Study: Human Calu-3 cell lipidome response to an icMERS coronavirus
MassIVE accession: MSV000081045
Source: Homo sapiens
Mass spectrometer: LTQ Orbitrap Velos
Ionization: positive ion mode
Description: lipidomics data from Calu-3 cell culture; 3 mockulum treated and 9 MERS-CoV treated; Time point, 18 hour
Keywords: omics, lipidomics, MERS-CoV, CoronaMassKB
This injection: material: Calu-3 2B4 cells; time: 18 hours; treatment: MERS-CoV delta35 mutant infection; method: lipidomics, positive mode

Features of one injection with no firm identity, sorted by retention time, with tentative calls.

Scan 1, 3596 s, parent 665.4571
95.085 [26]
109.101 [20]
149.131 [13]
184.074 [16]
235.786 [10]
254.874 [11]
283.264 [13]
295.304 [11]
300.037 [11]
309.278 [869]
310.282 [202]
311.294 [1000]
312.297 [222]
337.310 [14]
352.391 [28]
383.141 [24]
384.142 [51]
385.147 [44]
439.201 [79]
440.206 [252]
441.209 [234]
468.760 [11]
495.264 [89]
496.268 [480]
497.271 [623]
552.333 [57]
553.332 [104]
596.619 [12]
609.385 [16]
Ion formula probably C42H64O4P+. The selected precursor is its M+2 isotope peak.

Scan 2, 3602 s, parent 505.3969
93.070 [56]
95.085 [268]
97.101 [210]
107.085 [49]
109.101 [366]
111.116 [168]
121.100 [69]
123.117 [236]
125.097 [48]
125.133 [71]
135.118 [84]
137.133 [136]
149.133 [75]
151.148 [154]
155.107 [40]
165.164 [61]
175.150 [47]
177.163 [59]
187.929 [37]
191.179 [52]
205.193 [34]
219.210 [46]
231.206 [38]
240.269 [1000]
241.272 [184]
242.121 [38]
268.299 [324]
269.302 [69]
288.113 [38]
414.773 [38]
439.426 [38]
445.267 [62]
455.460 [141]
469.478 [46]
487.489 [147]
Ion formula probably C30H53N2O4+. A better scan would help confirm this. Estimated probability 0.73.

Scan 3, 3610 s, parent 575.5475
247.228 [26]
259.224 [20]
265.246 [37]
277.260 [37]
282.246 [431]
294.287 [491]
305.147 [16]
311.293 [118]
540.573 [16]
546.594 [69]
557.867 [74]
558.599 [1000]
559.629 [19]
Ion formula C37H71N2O2+; adduct and structure open. A better scan would help confirm this. Much of the strong signal is not assigned to this ion.

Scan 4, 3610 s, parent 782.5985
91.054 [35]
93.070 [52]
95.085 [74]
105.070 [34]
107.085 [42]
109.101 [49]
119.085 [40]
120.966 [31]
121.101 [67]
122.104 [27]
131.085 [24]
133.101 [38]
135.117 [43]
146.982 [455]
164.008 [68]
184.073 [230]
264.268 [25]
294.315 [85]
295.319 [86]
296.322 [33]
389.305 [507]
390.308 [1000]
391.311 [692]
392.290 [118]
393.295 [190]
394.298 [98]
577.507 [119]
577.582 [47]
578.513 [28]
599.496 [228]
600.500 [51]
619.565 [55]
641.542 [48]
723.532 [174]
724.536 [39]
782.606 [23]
Ion formula probably C45H85NO7P+. A better scan would help confirm this.

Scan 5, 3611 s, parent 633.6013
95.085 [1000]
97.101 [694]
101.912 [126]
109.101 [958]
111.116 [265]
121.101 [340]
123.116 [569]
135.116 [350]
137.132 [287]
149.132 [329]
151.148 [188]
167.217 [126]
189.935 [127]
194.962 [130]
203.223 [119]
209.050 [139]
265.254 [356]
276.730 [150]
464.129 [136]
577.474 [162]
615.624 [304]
By mass alone: 149.132 C11H17+, 137.132 C10H17+, 135.116 C10H15+, 123.116 C9H15+, 121.101 C9H13+, 109.101 C8H13+, 97.101 C7H13+, 95.085 C7H11+. Formula: undetermined. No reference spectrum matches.

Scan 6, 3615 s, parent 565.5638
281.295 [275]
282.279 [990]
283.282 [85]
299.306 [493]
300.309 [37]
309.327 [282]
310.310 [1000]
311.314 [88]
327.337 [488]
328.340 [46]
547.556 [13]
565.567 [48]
[M+H]+ of C36H72N2O2; probably N-[2-(hexadecanoylamino)ethyl]octadecanamide, CCCCCCCCCCCCCCCCCC(=O)NCCNC(=O)CCCCCCCCCCCCCCC or a near isomer. Estimated probability 0.73.
Ranked candidates for C36H72N2O2 [M+H]+: 0.73 N-[2-(hexadecanoylamino)ethyl]octadecanamide, CCCCCCCCCCCCCCCCCC(=O)NCCNC(=O)CCCCCCCCCCCCCCC | 0.27 none of these

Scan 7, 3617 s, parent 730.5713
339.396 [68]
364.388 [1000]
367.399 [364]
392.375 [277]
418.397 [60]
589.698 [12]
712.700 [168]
Ion formula probably C41H81NO7P+. A better scan would help confirm this. Much of the strong signal is not assigned to this ion.

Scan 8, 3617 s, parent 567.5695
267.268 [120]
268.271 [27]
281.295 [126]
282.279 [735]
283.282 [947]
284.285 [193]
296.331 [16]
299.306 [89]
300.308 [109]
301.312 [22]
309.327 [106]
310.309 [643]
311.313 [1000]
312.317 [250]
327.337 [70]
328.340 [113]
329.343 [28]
Ion formula C36H73N2O2+; adduct and structure open. The selected precursor is its M+2 isotope peak.
